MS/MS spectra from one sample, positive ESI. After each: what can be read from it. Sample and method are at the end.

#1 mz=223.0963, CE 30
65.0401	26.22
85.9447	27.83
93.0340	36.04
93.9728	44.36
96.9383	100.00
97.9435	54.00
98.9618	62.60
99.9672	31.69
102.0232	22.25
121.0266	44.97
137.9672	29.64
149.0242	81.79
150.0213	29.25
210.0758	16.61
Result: Low-mass fragments fit 93.0340 C6H5O+. No formula scored well. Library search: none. Retention 6.5 min.

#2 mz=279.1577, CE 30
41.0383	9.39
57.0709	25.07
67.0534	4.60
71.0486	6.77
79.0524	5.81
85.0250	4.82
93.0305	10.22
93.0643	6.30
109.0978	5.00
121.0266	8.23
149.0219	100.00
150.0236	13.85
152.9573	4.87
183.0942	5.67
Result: The ion is C16H23O4+. This scan alone may not settle the call. Retention 7.3 min.

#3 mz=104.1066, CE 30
44.0504	30.52 "C2H6N+ (loss of C3H8O)"
45.0329	31.35 "C2H5O+ (loss of C3H9N)"
45.0540	27.00
51.0245	10.80
58.0658	100.00 "C3H8N+ dimethyliminium"
59.0707	6.93
60.0442	9.41 "C2H6NO+ (loss of C3H8)"
60.0805	40.87 "C3H10N+ protonated trimethylamine"
61.0868	5.53
62.9311	4.14
64.9261	3.78
65.0441	5.39
80.0531	4.44
91.0602	5.36
Result: [M]+ of C5H14NO, probably Choline, C[N+](C)(C)CCO. Likely class: Organonitrogen compounds. This scan alone may not settle the call. The spectrum may be mixed. Retention 6.6 min.
Possible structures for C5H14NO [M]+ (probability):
  Choline, C[N+](C)(C)CCO 83%
  none of these 17%

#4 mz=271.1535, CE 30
43.0168	6.26
45.0342	100.00 "C2H5O+"
55.0557	6.71
77.0415	41.92
83.0876	8.15
91.0515	25.27
91.0729	7.54
92.0564	6.81
93.0717	30.00
94.0712	9.00
95.0811	7.90
103.0523	17.09
121.0642	42.46 "C8H9O+"
121.0972	11.13
Result: Tentative composition C14H23O5+. Retention 5.5 min.
Possible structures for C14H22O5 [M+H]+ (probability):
  2-[2-[2-(2-phenoxyethoxy)ethoxy]ethoxy]ethanol, OCCOCCOCCOCCOc1ccccc1 40%
  none of these 60%

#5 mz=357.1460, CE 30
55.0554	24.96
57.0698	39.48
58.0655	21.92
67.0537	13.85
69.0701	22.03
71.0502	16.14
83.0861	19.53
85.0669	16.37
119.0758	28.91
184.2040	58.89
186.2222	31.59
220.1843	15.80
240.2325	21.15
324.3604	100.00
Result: Low-mass fragments fit 83.0861 C6H11+, 69.0701 C5H9+, 67.0537 C5H7+, 58.0655 C3H8N+, 57.0698 C4H9+. No formula scored well. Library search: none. Retention 8.3 min.

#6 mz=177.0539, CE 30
56.0498	9.95
56.9646	7.90
58.0704	8.39
59.0599	14.59
62.9806	6.15
65.0408	18.84
70.0670	6.46
77.0371	6.21
91.0549	100.00 "C7H7+ (loss of C3H2O3)"
92.0575	15.31
93.0324	11.65
97.0731	13.50
119.0588	6.73
121.0244	8.94
Result: Tentative composition C10H9O3+. Retention 6.4 min.

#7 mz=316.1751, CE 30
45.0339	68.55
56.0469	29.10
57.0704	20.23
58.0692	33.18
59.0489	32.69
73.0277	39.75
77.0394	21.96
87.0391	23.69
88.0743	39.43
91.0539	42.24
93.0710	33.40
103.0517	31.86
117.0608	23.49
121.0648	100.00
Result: Low-mass fragments fit 121.0648 C8H9O+, 91.0539 C7H7+, 59.0489 C3H7O+, 57.0704 C4H9+, 45.0339 C2H5O+. Ranked ion formulas (unconfirmed): C15H26NO6+, score 0.26. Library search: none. Retention 6.0 min.

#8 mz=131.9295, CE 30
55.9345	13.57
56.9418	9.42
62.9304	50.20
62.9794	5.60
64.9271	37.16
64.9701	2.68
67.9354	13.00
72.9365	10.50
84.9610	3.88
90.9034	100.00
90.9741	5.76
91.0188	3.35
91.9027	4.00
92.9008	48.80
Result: Reads as inorganic or metal-containing ion. Retention 9.8 min.

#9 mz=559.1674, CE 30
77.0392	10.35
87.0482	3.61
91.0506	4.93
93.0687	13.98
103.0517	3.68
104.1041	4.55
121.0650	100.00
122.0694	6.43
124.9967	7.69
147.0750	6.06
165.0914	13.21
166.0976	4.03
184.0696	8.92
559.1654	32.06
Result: Low-mass fragments fit 165.0914 C10H13O2+, 121.0650 C8H9O+. No formula scored well. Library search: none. Retention 6.0 min.

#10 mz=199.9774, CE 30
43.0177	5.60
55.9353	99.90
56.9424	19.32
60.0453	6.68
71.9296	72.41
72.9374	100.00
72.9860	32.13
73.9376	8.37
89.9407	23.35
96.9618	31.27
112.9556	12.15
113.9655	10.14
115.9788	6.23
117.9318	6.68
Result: Reads as inorganic or metal-containing ion. Retention 9.8 min.

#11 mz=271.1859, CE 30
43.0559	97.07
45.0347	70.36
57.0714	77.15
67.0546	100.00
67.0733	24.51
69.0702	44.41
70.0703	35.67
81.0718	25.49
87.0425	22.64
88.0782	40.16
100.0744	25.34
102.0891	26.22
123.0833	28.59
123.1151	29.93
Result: Low-mass fragments fit 69.0702 C5H9+, 67.0546 C5H7+. No formula scored well. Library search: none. Retention 6.3 min.

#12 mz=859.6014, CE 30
441.2964	100.00 "C26H42NaO4+"
441.5262	2.64
442.3011	33.52
442.4211	3.50
443.3049	7.54
Result: Tentatively Diisononyl phthalate, CC(C)CCCCCCOC(=O)c1ccccc1C(=O)OCCCCCCC(C)C or a related isomer (C26H42O4, [2M+Na]+). Likely class: Benzene and substituted derivatives. This ion alone may not settle the call. Retention 8.1 min.

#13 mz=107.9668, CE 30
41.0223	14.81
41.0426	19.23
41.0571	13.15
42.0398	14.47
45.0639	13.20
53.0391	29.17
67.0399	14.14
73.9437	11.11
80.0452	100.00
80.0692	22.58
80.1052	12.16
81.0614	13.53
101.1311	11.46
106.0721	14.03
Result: No formula scored well. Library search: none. Retention 8.2 min.

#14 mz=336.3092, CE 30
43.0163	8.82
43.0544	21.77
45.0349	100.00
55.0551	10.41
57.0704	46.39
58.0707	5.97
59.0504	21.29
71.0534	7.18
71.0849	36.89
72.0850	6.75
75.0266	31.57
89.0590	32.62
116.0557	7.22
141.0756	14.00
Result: Low-mass fragments fit 71.0849 C5H11+, 57.0704 C4H9+, 43.0544 C3H7+. No formula scored well. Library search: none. Retention 8.0 min.

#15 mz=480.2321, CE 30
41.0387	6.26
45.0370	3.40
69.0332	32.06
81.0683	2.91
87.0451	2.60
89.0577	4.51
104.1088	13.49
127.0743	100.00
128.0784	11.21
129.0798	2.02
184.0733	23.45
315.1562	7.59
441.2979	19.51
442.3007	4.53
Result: Low-mass fragments fit 69.0332 C4H5O+, 41.0387 C3H5+. Ranked ion formulas (unconfirmed): C23H34N3O8+, score 0.15. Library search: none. Retention 6.7 min.

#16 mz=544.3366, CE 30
45.0355	13.26
55.0533	5.73 "C4H7+"
80.9465	6.09
86.0970	17.87 "C5H12N+"
87.0438	7.58 "C4H7O2+"
104.1061	100.00 "C5H14NO+"
121.0990	6.04
124.9958	7.59
184.0722	96.34 "C9H12O4+•"
184.1408	7.56
185.0783	5.99
186.0746	6.39
485.2452	7.84
526.3296	8.69 "C28H49NO6P+ (loss of H2O)"
Result: Likely the lipid LPC 20:4 (C28H50NO7P, [M+H]+). Retention 6.8 min.

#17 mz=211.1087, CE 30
41.0368	13.21
43.0181	6.51 "C2H3O+"
45.0350	14.23
60.0434	6.28
60.0804	5.93
77.0379	20.80 "C6H5+"
80.9746	51.22 "H2O3P+"
92.0493	11.71
94.0626	23.55
94.0848	8.73
98.9840	100.00 "H4O4P+"
99.0383	6.86
119.0569	32.71
124.0866	6.57
Result: [M+H]+ of C8H19O4P; best candidate, uncertain: Di-n-butyl phosphate, CCCCOP(=O)(O)OCCCC. Likely class: Organic phosphoric acids and derivatives. Retention 7.0 min.
Possible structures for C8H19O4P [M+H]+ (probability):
  Di-n-butyl phosphate, CCCCOP(=O)(O)OCCCC 55%
  Octyl dihydrogen phosphate, CCCCCCCCOP(=O)(O)O 3%
  none of these 42%

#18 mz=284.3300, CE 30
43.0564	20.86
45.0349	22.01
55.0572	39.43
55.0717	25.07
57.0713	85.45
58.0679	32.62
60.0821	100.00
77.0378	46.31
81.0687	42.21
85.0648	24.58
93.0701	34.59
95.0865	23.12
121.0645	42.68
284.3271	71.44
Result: No formula scored well. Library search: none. Retention 6.5 min.

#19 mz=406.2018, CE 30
77.0377	13.75 "C6H5+"
92.0521	9.08
94.0651	23.84 "C6H8N+"
119.0609	47.85 "C7H7N2+"
139.0491	7.69
195.0912	32.91 "C13H11N2+"
195.1595	7.78
196.0952	16.88
212.1186	100.00 "C13H14N3+"
212.2399	8.38
213.1216	30.42
313.1422	15.20
351.1914	9.36
378.1404	7.87
Result: Tentative composition C26H24N5+. Retention 5.7 min.

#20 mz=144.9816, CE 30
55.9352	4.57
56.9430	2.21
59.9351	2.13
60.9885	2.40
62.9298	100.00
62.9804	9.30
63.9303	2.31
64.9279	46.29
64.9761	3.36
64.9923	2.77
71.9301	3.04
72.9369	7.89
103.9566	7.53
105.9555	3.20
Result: Reads as inorganic or metal-containing ion. Retention 9.9 min.

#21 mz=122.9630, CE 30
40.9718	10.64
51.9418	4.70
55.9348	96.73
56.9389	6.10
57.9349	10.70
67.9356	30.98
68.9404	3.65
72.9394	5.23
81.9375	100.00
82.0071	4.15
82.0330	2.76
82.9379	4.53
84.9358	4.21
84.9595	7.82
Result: Reads as inorganic or metal-containing ion. Retention 9.7 min.

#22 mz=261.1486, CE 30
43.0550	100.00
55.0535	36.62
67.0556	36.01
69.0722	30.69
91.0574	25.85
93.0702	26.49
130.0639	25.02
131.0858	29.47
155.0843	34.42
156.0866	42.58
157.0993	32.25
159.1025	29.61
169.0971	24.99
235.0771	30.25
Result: Low-mass fragments fit 131.0858 C10H11+, 93.0702 C7H9+. No formula scored well. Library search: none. Retention 6.4 min.

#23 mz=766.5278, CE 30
45.0334	39.31 "C2H5O+"
57.0709	9.65 "C4H9+"
71.0864	23.78 "C5H11+"
85.1012	18.47 "C6H13+"
87.0436	29.25 "C4H7O2+"
89.0607	100.00 "C4H9O2+"
131.0717	13.53
133.0852	95.12 "C6H13O3+"
175.0973	12.55 "C8H15O4+"
177.1132	32.96
247.2059	13.57 "C17H27O+"
291.2292	35.91
292.2364	11.22
766.5279	10.37 "C39H76NO13+ precursor"
Result: Tentatively CCCCCCCCCc1ccc(OCCOCCOCCOCCOCCOCCOCCOCCOCCOCCOCCOCCO)cc1 or a related isomer (C39H72O13, [M+NH4]+). Likely class: Phenol ethers. This scan alone may not settle the call. Retention 7.5 min.
Possible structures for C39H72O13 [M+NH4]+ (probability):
  CCCCCCCCCc1ccc(OCCOCCOCCOCCOCCOCCOCCOCCOCCOCCOCCOCCO)cc1 30%
  CCCCCCC(C)(C)c1ccc(OCCOCCOCCOCCOCCOCCOCCOCCOCCOCCOCCOCCO)cc1 9%
  CCC(C)CCC(CC)c1ccc(OCCOCCOCCOCCOCCOCCOCCOCCOCCOCCOCCOCCO)cc1 6%
  CCCCC(CCCC)c1ccc(OCCOCCOCCOCCOCCOCCOCCOCCOCCOCCOCCOCCO)cc1 3%
  none of these 52%

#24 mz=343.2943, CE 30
43.0538	5.92 "C3H7+"
57.0697	26.03 "C4H9+"
58.0663	9.58
71.0863	13.06 "C5H11+"
83.0848	13.24 "C6H11+"
85.0275	6.95 "C4H5O2+"
85.0994	8.53
91.0569	5.90
95.0842	13.66
109.1025	10.62
123.1152	6.50
183.1750	6.68 "C12H23O+"
240.2317	100.00 "C15H30NO+"
241.2374	19.90
Result: The ion is C19H39N2O3+. This scan alone may not settle the call. Retention 5.9 min.

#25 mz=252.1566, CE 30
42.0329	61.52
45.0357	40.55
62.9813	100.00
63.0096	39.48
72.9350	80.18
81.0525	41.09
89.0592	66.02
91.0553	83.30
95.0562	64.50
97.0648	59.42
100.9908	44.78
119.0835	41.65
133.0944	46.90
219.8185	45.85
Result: Low-mass fragments fit 97.0648 C6H9O+, 89.0592 C4H9O2+. No formula scored well. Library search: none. Retention 5.4 min.

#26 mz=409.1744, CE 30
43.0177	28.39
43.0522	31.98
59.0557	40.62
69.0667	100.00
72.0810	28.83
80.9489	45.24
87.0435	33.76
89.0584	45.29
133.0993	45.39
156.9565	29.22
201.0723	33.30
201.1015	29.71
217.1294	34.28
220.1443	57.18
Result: Low-mass fragments fit 87.0435 C4H7O2+, 72.0810 C4H10N+, 43.0177 C2H3O+. No formula scored well. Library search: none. Retention 6.5 min.

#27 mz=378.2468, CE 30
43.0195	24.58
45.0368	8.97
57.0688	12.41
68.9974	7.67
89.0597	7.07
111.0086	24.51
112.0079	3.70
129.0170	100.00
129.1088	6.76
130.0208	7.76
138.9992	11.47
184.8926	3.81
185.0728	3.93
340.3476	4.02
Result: The ion is C18H36NO7+. This scan alone may not settle the call. Retention 7.3 min.

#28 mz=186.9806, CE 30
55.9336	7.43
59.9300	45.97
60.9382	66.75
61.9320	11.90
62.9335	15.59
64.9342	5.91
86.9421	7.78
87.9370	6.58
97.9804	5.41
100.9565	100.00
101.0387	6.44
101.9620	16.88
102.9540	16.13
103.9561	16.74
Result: Reads as inorganic or metal-containing ion. Retention 9.6 min.

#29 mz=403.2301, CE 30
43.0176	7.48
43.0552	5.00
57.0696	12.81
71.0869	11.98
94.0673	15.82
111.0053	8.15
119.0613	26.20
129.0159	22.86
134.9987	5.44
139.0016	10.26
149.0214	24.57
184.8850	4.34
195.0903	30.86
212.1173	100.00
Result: Low-mass fragments fit 57.0696 C4H9+, 43.0176 C2H3O+. No formula scored well. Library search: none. Retention 7.6 min.

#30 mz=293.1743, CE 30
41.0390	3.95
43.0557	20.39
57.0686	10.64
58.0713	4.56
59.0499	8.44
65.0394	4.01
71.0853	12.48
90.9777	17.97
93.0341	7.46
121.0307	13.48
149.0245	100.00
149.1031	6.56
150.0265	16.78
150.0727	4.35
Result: Low-mass fragments fit 93.0341 C6H5O+, 71.0853 C5H11+. No formula scored well. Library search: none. Retention 8.1 min.

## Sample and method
Acquired on: Agilent 6530 QTOF
Method: metabolomics, positive mode, reversed phase C18, Agilent 6530 QTOF
Run type: pooled QC
Sample: material: Blood (serum); chromatography: Reversed phase; Agilent ZORBAX Eclipse Plus C18 (50 x 2.1mm,1.8um)
Dataset: A multi-omic census reveals obesity-associated microRNA miR-let-7 as novel instigator of adipose mitochondrial dysfunction and of intergenerational metabolic decline.
